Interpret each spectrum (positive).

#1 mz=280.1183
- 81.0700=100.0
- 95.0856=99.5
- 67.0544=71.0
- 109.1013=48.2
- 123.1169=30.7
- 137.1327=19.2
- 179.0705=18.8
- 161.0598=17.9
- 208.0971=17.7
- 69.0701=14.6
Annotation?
Ion formula probably C14H18NO5+. Estimated probability 0.64. Retention time: 9.5 min.
Chance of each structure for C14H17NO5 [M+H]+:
0.21 C=C1C(O)C2(C(=O)N1OC)C(=CCC)C=CC(=O)C2O
0.79 none of these
Assigned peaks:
m/z 208.0971 C11H14NO3+
m/z 179.0705 C10H11O3+
m/z 161.0598 C10H9O2+
m/z 123.1169 C9H15+
m/z 109.1013 C8H13+
m/z 95.0856 C7H11+
m/z 81.0700 C6H9+
m/z 69.0701 C5H9+
m/z 67.0544 C5H7+

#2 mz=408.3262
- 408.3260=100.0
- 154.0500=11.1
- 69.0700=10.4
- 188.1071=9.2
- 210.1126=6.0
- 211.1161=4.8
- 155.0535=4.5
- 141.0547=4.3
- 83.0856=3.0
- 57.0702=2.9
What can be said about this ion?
Ion formula probably C28H42NO+. Estimated probability 0.77. Retention time: 9.7 min.
Assigned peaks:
m/z 408.3260 C28H42NO+ precursor
m/z 188.1071 C12H14NO+
m/z 83.0856 C6H11+
m/z 69.0700 C5H9+
m/z 57.0702 C4H9+

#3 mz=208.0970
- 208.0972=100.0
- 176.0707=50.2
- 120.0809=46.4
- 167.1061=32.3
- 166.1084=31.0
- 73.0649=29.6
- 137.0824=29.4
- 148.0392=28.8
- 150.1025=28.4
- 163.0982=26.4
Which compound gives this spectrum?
Ion formula C11H14NO3+; adduct and structure open. Retention time: 10.8 min.

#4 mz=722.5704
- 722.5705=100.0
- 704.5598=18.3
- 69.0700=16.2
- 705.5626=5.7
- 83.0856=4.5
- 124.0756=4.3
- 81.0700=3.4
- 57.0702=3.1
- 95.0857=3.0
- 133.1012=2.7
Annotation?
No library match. No formula scored well. Mass differences fit H2O to 704.5598. Small ions: 133.1012 C10H13+, 124.0756 C7H10NO+, 95.0857 C7H11+, 83.0856 C6H11+, 81.0700 C6H9+, 69.0700 C5H9+, 57.0702 C4H9+. Retention time: 11.1 min.

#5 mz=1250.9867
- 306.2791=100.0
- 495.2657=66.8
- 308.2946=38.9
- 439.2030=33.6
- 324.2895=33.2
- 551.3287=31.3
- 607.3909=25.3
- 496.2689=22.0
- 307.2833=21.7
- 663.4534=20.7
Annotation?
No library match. No formula scored well. Retention time: 11.4 min.

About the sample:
Sample origin: Alternaria
MS platform: Q Exactive
Preparation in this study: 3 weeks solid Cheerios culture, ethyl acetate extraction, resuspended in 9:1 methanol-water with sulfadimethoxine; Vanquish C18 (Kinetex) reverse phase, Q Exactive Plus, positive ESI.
Sample: time: 3 weeks; extract: ethyl acetate; material: fungal culture extract; method: C18 reverse phase, positive ESI, Q Exactive
Title: Chemical and Genetic Fungal Diversity
Keywords: LCMS, ALTERNARIA
Repository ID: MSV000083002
